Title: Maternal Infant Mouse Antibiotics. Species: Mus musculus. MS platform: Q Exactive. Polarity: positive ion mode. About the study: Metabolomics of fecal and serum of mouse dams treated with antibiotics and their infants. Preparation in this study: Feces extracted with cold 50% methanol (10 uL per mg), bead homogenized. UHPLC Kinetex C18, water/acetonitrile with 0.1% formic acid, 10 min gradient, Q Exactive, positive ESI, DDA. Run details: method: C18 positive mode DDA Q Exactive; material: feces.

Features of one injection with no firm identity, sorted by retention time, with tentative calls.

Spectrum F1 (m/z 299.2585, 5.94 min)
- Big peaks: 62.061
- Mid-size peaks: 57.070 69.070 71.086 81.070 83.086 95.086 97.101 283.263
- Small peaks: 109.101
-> Composition C18H35O3+; not identified further. A better scan would help confirm this. Much of the strong signal is not assigned to this ion.

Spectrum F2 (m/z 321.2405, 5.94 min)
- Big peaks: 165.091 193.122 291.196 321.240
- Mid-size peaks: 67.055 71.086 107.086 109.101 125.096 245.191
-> Best ion formula, uncertain: C18H34NaO3+.

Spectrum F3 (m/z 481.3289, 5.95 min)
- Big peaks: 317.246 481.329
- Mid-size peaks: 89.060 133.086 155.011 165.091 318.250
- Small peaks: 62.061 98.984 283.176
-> Ion C29H46NaO4+, likely [M+Na]+ of C29H46O4; structure open. (p = 0.74)

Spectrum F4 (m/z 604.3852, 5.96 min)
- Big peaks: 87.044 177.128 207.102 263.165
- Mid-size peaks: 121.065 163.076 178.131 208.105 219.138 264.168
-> [M+NH4]+ of C34H50O8, probably Cc1cc(CCC(=O)OCCOCCOCCOC(=O)CCc2cc(C)c(O)c(C(C)(C)C)c2)cc(C(C)(C)C)c1O. Class: Benzene and substituted derivatives. (p = 0.85).
Chance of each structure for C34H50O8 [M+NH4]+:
Cc1cc(CCC(=O)OCCOCCOCCOC(=O)CCc2cc(C)c(O)c(C(C)(C)C)c2)cc(C(C)(C)C)c1O (85%)
not listed (15%)

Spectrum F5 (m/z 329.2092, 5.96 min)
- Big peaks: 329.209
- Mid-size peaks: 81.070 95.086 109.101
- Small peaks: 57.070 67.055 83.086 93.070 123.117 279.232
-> Best ion formula, uncertain: C19H30NaO3+. (p = 0.59)

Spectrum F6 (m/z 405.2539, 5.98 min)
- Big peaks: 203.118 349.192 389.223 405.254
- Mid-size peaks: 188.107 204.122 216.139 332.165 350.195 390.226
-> Neutral losses: C4H8 to 349.192. Best ion formula, uncertain: C26H33N2O2+. (p = 0.74)

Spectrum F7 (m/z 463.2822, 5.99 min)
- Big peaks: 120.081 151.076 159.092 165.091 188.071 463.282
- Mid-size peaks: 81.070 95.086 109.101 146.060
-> Low-mass fragments fit 165.091 C10H13O2+, 159.092 C10H11N2+, 151.076 C9H11O2+, 120.081 C8H10N+, 95.086 C7H11+. Ranked ion formulas (unconfirmed): C26H35N6O2+ (score 0.41, explains 100%). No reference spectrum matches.

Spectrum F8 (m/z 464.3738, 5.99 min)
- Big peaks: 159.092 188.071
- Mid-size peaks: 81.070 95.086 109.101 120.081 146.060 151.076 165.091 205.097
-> Low-mass fragments fit 165.091 C10H13O2+, 159.092 C10H11N2+, 151.076 C9H11O2+, 120.081 C8H10N+, 109.101 C8H13+. No confident formula. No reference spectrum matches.

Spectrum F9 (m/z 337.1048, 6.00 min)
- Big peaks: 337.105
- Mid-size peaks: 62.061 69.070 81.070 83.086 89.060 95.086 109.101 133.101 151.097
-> Best ion formula, uncertain: C18H18NaO5+. (p = 0.51)

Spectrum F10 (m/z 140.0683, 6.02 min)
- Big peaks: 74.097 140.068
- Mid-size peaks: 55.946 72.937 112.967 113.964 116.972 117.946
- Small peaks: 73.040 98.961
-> Low-mass fragments fit 73.040 C2H5N2O+. No confident formula. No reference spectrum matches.

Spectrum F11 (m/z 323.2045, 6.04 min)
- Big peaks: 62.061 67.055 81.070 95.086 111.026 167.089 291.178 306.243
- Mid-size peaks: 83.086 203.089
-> Neutral losses: CH4O to 291.178. Low-mass fragments fit 95.086 C7H11+, 83.086 C6H11+, 81.070 C6H9+, 67.055 C5H7+, 62.061 C2H8NO+. No confident formula. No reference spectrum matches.

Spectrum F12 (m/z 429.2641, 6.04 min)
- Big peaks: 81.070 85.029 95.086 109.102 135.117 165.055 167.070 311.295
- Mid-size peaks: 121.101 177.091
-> Best ion formula, uncertain: C26H37O5+. This spectrum alone may not be enough to confirm it. (p = 0.55)

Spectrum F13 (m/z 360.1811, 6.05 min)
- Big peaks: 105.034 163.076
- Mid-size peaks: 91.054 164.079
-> Tentatively Di(propylene glycol) dibenzoate, CC(COCC(C)OC(=O)c1ccccc1)OC(=O)c1ccccc1 (C20H22O5, [M+NH4]+). (p = 0.63).
Chance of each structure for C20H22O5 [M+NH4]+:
Di(propylene glycol) dibenzoate, CC(COCC(C)OC(=O)c1ccccc1)OC(=O)c1ccccc1 (63%)
2-(2-benzoyloxypropoxy)propyl benzoate, CC(COC(=O)c1ccccc1)OCC(C)OC(=O)c1ccccc1 (14%)
2-(1-benzoyloxypropan-2-yloxy)propyl benzoate, CC(COC(=O)c1ccccc1)OC(C)COC(=O)c1ccccc1 (6%)
3-(3-benzoyloxypropoxy)propyl benzoate, O=C(OCCCOCCCOC(=O)c1ccccc1)c1ccccc1 (4%)
not listed (13%)

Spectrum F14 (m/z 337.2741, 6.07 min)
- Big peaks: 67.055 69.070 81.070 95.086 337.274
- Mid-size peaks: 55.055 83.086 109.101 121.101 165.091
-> Tentatively the lipid MG 18:2 (C21H38O4, [M+H-H2O]+). (p = 0.70)

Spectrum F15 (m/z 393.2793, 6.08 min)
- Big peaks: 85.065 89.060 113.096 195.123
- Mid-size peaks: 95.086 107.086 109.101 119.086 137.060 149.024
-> Best ion formula, uncertain: C27H37O2+. A better scan would help confirm this. (p = 0.89).
Chance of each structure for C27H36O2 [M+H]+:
3-hydroxy-10'-apo-alpha-carotenal, CC(C=CC=O)=CC=CC=C(C)C=CC=C(C)C=CC1C(C)=CC(O)CC1(C)C (30%)
not listed (70%)

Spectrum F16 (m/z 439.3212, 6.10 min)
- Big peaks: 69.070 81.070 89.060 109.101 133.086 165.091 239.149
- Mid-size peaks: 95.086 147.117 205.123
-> Best ion formula, uncertain: C29H43O3+. (p = 0.83)

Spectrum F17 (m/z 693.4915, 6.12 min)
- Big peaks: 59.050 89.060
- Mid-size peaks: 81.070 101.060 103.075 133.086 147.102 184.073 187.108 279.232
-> Low-mass fragments fit 133.086 C6H13O3+, 103.075 C5H11O2+, 89.060 C4H9O2+, 81.070 C6H9+, 59.050 C3H7O+. No confident formula. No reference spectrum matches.

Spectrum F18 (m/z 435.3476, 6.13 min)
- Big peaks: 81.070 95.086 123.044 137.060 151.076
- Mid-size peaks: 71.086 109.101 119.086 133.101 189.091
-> Ion C27H47O4+, likely [M+H]+ of C27H46O4; structure open. (p = 0.82)

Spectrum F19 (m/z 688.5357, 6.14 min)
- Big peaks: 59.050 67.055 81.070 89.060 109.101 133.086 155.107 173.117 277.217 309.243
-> Low-mass fragments fit 133.086 C6H13O3+, 109.101 C8H13+, 89.060 C4H9O2+, 81.070 C6H9+, 59.050 C3H7O+. Ranked ion formulas (unconfirmed): C38H74NO9+ (score 0.71, explains 95%). If right, neutral C38H73NO9, [M+H]+. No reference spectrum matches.

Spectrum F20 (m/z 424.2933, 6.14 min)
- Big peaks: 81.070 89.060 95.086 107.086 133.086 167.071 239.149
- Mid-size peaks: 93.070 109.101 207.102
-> Low-mass fragments fit 167.071 C9H11O3+, 133.086 C6H13O3+, 107.086 C8H11+, 89.060 C4H9O2+, 81.070 C6H9+. No confident formula. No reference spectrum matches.

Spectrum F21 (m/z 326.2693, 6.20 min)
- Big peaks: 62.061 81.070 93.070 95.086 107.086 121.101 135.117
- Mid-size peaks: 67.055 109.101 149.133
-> Tentatively the lipid NAE 17:2;O (C19H35NO3, [M+H]+). (p = 0.52)

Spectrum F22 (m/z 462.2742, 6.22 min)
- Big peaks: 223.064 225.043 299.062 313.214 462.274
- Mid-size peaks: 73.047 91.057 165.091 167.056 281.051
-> No confident formula. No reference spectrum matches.

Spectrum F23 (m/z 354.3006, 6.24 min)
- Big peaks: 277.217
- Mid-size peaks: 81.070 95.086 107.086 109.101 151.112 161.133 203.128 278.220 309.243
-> Neutral losses: C2H7N to 309.243. Ion C21H40NO3+, likely [M+NH4]+ of C21H36O3; structure open. (p = 0.71).
Chance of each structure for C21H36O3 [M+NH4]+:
CCCCCc1ccc(CCCCCCCCCCCC(=O)O)o1 (in silico) (7%)
propan-2-yl 9-(5-pentylfuran-2-yl)nonanoate, CCCCCc1ccc(CCCCCCCCC(=O)OC(C)C)o1 (7%)
not listed (86%)

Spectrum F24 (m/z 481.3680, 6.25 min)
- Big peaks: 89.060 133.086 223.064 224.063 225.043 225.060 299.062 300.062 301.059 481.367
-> Low-mass fragments fit 133.086 C6H13O3+, 89.060 C4H9O2+. No confident formula. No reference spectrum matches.

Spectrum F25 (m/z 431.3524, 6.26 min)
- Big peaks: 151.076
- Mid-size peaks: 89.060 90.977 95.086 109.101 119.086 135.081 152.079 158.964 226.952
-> Ion C28H47O3+, likely [M+H]+ of C28H46O3; structure open. Class: Prenol lipids. (p = 0.73)

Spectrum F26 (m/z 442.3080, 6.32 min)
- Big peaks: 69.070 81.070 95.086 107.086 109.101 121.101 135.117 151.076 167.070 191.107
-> Low-mass fragments fit 151.076 C9H11O2+, 135.117 C10H15+, 109.101 C8H13+, 95.086 C7H11+, 81.070 C6H9+. Ranked ion formulas (unconfirmed): C24H45NO4P+ (score 0.18, explains 100%); C26H40N3O3+ (score 0.10, explains 100%). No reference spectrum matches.

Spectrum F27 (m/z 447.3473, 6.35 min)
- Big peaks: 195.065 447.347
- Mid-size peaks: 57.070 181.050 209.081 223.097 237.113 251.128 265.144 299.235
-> Composition C28H47O4+; not identified further. A better scan would help confirm this. (p = 0.91)

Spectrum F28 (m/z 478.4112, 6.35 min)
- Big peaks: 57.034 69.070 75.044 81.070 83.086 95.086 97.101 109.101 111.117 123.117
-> Ion C26H56NO6+, likely [M+NH4]+ of C26H52O6; structure open. This ion alone may not settle the call. (p = 0.76)

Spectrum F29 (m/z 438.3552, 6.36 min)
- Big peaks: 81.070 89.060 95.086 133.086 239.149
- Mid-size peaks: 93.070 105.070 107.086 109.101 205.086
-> Low-mass fragments fit 133.086 C6H13O3+, 109.101 C8H13+, 95.086 C7H11+, 89.060 C4H9O2+, 81.070 C6H9+. No confident formula. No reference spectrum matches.

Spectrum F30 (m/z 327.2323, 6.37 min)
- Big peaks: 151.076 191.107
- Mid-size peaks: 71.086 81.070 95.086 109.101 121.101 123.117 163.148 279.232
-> Low-mass fragments fit 151.076 C9H11O2+, 123.117 C9H15+, 109.101 C8H13+, 95.086 C7H11+, 81.070 C6H9+. Ranked ion formulas (unconfirmed): C22H31O2+ (score 0.89, explains 96%). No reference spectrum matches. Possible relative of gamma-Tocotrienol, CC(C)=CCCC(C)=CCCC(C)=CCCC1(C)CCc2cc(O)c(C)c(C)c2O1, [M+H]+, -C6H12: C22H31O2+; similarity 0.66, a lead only.

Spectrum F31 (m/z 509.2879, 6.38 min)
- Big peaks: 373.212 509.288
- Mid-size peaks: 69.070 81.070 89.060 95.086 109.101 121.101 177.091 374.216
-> Composition C29H42NaO6+; not identified further. This ion alone may not settle the call.

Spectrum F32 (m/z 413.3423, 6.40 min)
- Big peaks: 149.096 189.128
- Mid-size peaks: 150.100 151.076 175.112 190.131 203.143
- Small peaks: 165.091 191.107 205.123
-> Ion C28H45O2+, likely [M+H]+ of C28H44O2; structure open. A better scan would help confirm this. (p = 0.72).
Chance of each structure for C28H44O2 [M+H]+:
CC(C)=CCCC(C)CCCC(C)=CCCC1(C)CCc2cc(O)c(C)c(C)c2O1 (25%)
CC(=CCCC1(C)CCc2c(C)c(O)cc(C)c2O1)CCC=C(C)CCCC(C)C (14%)
C=CC(C(C)CCC=C(C)CCCC(C)C)C1(C)CCc2c(C)c(O)cc(C)c2O1 (3%)
not listed (58%)

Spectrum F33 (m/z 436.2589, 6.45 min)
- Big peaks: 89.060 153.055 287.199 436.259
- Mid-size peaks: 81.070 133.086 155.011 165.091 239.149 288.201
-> Low-mass fragments fit 165.091 C10H13O2+, 153.055 C8H9O3+, 133.086 C6H13O3+, 89.060 C4H9O2+, 81.070 C6H9+. No confident formula. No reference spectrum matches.

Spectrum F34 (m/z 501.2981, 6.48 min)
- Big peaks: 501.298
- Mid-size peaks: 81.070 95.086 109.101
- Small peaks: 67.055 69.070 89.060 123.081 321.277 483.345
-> Ion C31H42NaO4+, likely [M+Na]+ of C31H42O4; structure open. This ion alone may not settle the call. (p = 0.84)
